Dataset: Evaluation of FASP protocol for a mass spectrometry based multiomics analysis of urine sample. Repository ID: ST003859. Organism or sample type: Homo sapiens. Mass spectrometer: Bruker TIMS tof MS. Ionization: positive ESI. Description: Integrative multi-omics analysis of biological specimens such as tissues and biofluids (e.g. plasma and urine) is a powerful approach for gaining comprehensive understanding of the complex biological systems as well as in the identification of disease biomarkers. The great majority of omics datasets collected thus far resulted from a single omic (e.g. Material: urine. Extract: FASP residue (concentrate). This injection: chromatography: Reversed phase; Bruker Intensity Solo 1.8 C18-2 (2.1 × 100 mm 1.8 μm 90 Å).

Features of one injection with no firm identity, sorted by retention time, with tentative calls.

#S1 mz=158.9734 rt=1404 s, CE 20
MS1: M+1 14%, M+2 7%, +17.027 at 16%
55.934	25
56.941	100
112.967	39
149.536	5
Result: Reads as iron adduct ion (FeC4H7O3+). This scan alone may not settle the call.

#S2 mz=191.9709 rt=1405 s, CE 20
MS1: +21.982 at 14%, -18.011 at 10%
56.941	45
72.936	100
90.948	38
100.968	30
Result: Reads as inorganic or metal-containing ion.

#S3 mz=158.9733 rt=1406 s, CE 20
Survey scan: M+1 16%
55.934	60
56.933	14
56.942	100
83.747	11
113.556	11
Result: Reads as iron adduct ion (FeC4H7O3+). This scan alone may not settle the call.

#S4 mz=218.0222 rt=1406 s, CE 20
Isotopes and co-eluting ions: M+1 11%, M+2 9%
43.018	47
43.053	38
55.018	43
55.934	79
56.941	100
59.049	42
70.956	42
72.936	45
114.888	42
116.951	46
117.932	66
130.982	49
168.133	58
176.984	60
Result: Reads as inorganic or metal-containing ion.

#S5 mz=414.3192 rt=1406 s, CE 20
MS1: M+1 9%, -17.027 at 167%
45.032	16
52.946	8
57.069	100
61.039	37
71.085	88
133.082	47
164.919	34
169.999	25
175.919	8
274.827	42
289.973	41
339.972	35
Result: Best ion formula, uncertain: C23H44NO5+. Another ion of the same compound would help confirm this. Much of the strong signal is not assigned to this ion.

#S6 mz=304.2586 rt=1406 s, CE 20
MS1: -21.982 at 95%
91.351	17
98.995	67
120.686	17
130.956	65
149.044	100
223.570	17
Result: Best ion formula, uncertain: C18H35NNaO+. Another ion of the same compound would help confirm this. Much of the strong signal is not assigned to this ion.

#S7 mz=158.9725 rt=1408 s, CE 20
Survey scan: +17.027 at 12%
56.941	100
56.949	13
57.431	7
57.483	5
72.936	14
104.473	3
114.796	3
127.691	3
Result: Reads as inorganic or metal-containing ion.

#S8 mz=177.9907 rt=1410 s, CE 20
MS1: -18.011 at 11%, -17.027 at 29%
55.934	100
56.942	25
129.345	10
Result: Reads as inorganic or metal-containing ion. This scan alone may not settle the call.

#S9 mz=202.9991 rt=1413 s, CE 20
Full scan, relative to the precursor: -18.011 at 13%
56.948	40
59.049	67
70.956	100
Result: Reads as inorganic or metal-containing ion. This scan alone may not settle the call.

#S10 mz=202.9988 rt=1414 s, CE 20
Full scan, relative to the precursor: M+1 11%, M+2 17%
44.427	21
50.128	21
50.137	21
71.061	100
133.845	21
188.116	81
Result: Reads as inorganic or metal-containing ion. This scan alone may not settle the call.

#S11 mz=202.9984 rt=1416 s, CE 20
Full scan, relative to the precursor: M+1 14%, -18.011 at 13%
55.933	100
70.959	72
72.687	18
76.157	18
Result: Reads as inorganic or metal-containing ion. This scan alone may not settle the call.

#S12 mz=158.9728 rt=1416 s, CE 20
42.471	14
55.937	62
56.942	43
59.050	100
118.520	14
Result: Reads as inorganic or metal-containing ion. This scan alone may not settle the call.

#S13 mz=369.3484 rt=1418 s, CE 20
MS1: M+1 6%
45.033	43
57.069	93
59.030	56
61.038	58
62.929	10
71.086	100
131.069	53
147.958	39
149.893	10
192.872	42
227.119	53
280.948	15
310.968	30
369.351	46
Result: Fragments with one fitting formula: 71.086 C5H11+, 57.069 C4H9+, 45.033 C2H5O+. No confident formula. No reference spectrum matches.

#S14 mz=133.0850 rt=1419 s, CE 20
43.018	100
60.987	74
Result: Composition C6H13O3+; not identified further. This scan alone may not settle the call.
Peak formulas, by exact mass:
  43.018 C2H3O+
Structure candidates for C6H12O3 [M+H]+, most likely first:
  2-Ethoxyethyl acetate, CCOCCOC(C)=O (0.05)
  Paraldehyde, CC1OC(C)OC(C)O1 (0.05)
  4-methoxy-2-methyloxolan-3-ol, COC1COC(C)C1O (0.04)
  CCOC(=O)CC(C)O (0.03)
  none of these (0.83)

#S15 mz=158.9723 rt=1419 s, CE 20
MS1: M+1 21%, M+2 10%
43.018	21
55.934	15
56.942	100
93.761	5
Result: Reads as iron adduct ion (FeC4H7O3+). This scan alone may not settle the call.
